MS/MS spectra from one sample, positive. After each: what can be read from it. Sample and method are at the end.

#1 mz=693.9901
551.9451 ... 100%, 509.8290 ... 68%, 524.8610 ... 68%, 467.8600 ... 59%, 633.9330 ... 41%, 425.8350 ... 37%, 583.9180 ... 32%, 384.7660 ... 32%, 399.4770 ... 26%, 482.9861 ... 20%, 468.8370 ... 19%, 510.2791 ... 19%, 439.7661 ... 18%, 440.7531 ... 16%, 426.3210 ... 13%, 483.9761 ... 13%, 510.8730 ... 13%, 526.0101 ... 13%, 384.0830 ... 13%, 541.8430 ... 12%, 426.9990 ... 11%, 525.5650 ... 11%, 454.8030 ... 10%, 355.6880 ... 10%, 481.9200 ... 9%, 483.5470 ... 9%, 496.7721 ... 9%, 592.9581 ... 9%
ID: Likely inorganic or metal-containing ion. tR 2120 s.

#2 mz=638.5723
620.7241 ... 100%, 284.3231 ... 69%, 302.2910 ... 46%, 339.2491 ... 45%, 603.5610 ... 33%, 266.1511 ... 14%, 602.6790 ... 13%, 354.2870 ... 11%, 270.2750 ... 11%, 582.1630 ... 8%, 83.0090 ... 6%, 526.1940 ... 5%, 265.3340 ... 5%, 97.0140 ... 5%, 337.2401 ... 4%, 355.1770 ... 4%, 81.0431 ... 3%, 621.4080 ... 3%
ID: Best ion formula, uncertain: C39H76NO5+. A better scan would help confirm this. Some main peaks are unassigned, so the spectrum may be mixed. tR 2118 s.

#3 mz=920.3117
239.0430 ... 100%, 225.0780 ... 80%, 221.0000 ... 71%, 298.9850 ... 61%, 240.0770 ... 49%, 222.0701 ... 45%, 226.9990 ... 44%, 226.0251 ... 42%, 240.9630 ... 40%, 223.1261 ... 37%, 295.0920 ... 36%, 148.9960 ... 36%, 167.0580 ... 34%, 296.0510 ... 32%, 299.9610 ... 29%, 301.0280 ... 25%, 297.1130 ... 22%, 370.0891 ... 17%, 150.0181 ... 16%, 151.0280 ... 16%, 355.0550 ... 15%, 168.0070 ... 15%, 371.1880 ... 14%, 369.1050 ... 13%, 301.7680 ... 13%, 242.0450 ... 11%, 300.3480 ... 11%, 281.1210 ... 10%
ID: Likely siloxane background ion. A better scan would help confirm this. tR 2120 s.

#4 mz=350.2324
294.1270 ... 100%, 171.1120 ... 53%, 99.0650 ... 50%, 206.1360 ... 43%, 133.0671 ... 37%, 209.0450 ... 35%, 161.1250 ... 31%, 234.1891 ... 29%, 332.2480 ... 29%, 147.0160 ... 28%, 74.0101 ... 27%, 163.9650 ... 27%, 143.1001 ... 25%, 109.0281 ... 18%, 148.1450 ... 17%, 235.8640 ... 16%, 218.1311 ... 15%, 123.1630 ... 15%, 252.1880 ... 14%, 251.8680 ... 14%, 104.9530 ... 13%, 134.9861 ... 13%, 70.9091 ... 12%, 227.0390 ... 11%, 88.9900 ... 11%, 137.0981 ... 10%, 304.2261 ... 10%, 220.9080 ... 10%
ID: Best ion formula, uncertain: C20H32NO4+. Some main peaks are unassigned, so the spectrum may be mixed. tR 2120 s.

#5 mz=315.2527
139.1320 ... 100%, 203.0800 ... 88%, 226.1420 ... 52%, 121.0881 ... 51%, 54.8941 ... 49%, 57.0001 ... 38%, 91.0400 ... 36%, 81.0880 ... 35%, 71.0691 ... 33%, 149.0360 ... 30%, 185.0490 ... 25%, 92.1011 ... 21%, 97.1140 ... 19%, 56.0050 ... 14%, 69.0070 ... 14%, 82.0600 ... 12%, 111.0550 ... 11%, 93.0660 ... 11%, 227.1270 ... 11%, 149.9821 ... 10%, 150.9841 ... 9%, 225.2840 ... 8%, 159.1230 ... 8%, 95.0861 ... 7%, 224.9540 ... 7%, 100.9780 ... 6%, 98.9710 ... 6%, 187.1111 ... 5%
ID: Ion formula C18H35O4+; adduct and structure open. A better scan would help confirm this. Some main peaks are unassigned, so the spectrum may be mixed. tR 2120 s.

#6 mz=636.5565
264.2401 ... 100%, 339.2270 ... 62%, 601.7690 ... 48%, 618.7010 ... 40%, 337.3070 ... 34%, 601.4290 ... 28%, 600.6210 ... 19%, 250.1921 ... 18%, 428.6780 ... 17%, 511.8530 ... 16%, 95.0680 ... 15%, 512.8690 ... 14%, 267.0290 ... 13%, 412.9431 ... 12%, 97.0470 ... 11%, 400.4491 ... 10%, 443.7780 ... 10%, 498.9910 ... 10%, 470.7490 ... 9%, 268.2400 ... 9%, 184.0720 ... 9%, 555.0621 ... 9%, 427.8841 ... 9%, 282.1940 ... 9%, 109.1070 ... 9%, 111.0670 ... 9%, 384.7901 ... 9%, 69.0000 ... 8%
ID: Best ion formula, uncertain: C39H74NO5+. Some main peaks are unassigned, so the spectrum may be mixed. tR 2120 s.

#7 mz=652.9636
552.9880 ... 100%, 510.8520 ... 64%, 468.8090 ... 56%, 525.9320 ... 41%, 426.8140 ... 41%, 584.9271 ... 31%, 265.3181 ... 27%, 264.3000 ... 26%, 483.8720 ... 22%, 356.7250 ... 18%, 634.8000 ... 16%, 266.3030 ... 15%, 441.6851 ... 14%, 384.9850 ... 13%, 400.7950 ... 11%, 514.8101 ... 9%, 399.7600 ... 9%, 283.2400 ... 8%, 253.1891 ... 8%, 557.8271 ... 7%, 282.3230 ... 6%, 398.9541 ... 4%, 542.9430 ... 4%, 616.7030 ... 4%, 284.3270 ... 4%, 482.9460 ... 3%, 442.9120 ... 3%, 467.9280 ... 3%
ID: Likely inorganic or metal-containing ion. tR 2119 s.

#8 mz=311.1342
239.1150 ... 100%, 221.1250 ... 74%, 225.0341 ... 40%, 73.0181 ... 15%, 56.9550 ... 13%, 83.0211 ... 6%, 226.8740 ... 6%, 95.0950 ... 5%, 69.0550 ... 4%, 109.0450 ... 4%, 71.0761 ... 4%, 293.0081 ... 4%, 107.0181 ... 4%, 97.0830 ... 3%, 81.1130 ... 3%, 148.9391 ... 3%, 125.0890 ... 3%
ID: Likely siloxane background ion. A better scan would help confirm this. tR 2119 s.

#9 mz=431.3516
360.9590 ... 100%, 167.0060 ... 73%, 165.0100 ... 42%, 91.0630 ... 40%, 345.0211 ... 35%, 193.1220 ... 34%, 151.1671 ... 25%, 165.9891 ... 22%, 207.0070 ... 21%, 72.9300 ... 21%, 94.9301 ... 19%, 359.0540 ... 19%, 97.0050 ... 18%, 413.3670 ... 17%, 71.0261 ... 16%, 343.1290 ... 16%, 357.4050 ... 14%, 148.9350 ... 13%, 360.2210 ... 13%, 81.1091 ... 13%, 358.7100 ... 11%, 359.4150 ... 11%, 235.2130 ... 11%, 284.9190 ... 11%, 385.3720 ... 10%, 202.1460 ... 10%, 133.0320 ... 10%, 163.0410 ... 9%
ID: Best ion formula, uncertain: C28H47O3+. A better scan would help confirm this. Some main peaks are unassigned, so the spectrum may be mixed. tR 2119 s.

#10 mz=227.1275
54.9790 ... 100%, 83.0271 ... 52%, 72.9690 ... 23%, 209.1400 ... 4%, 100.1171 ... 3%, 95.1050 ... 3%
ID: Ion formula C12H19O4+; adduct and structure open. A better scan would help confirm this. Some main peaks are unassigned, so the spectrum may be mixed. tR 2119 s.

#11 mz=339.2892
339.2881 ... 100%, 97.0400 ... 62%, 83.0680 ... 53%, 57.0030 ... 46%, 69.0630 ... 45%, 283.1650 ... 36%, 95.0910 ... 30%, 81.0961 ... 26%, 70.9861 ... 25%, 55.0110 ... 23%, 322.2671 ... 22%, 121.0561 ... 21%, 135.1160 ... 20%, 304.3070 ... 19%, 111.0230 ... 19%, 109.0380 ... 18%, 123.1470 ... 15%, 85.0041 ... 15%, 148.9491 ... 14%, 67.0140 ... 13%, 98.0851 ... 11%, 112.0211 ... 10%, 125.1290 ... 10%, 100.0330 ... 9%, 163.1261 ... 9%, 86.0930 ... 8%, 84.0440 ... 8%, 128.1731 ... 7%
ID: Not annotated. tR 2118 s.

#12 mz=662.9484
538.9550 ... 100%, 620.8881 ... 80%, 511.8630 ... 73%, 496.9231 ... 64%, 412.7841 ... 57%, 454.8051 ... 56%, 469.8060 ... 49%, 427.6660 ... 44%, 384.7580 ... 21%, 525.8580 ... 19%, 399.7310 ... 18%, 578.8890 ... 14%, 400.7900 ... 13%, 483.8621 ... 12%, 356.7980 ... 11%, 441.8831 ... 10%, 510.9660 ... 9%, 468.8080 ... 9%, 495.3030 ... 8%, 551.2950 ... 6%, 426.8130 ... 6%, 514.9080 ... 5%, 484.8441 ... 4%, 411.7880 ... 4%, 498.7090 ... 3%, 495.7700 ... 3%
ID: Likely inorganic or metal-containing ion. tR 2120 s.

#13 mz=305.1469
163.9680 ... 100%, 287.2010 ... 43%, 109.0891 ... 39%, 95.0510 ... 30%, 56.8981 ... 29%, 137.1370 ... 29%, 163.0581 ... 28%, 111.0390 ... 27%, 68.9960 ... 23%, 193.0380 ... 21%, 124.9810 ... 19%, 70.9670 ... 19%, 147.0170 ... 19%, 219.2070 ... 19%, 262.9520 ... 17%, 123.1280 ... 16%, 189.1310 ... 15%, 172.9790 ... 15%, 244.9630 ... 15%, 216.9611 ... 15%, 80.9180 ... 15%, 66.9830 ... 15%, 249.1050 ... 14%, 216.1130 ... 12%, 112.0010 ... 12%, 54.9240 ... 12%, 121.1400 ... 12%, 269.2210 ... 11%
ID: Best ion formula, uncertain: C14H22N2NaO4+. Another ion of the same compound would help confirm this. Some main peaks are unassigned, so the spectrum may be mixed. tR 2120 s.

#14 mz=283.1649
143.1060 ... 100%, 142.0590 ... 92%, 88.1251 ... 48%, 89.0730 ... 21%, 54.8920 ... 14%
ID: Best ion formula, uncertain: C14H23N2O4+. A better scan would help confirm this. Some main peaks are unassigned, so the spectrum may be mixed. tR 2120 s.

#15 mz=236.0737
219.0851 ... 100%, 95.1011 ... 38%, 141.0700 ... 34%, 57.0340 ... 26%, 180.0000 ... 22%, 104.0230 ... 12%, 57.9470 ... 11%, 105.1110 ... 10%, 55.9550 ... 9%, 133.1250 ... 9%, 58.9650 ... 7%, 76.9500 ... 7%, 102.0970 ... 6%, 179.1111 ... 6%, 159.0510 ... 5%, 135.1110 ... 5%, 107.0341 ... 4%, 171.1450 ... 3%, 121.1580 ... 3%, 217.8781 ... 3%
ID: Ion formula C12H14NO2S+; adduct and structure open. A better scan would help confirm this. Some main peaks are unassigned, so the spectrum may be mixed. tR 2119 s.

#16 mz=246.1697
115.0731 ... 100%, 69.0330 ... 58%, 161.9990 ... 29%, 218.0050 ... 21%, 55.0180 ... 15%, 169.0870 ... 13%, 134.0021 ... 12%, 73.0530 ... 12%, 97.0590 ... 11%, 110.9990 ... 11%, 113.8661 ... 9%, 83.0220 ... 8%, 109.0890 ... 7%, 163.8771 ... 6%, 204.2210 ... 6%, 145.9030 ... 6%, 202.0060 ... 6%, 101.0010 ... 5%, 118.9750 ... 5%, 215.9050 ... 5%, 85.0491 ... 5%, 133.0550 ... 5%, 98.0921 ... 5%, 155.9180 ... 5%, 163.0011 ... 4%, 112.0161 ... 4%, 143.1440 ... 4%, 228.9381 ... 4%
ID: Best ion formula, uncertain: C12H24NO4+. Some main peaks are unassigned, so the spectrum may be mixed. tR 2120 s.

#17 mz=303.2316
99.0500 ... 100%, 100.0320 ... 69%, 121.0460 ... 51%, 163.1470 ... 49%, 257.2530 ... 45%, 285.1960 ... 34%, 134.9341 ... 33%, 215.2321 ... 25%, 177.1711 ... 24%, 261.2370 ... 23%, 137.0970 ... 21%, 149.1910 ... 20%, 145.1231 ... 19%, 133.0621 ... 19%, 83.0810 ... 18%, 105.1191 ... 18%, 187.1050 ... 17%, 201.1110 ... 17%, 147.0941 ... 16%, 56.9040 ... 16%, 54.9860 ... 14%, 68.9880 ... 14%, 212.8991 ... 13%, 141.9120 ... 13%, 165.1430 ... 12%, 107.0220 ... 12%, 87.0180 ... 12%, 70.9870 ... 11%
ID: Best ion formula, uncertain: C20H31O2+. Some main peaks are unassigned, so the spectrum may be mixed. tR 2119 s.

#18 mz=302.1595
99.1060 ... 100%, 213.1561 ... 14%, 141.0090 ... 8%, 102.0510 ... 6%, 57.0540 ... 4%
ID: Ion formula C14H24NO6+; adduct and structure open. A better scan would help confirm this. Some main peaks are unassigned, so the spectrum may be mixed. tR 2119 s.

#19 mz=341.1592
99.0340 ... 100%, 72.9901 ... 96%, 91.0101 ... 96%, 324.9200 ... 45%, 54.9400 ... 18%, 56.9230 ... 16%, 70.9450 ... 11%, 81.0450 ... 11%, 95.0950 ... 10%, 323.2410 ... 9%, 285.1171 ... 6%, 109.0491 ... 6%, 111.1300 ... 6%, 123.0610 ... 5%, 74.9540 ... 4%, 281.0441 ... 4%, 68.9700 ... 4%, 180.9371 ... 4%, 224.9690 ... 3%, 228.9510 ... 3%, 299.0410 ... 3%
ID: Not annotated. tR 2118 s.

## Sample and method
Species: Homo sapiens
Acquired on: Orbitrap Eclipse
Study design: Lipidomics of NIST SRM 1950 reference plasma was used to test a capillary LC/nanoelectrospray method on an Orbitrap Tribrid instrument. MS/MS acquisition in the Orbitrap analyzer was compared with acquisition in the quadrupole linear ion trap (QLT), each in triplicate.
This injection: material: plasma (NIST SRM 1950 reference material); method: MS/MS in quadrupole linear ion trap
Dataset: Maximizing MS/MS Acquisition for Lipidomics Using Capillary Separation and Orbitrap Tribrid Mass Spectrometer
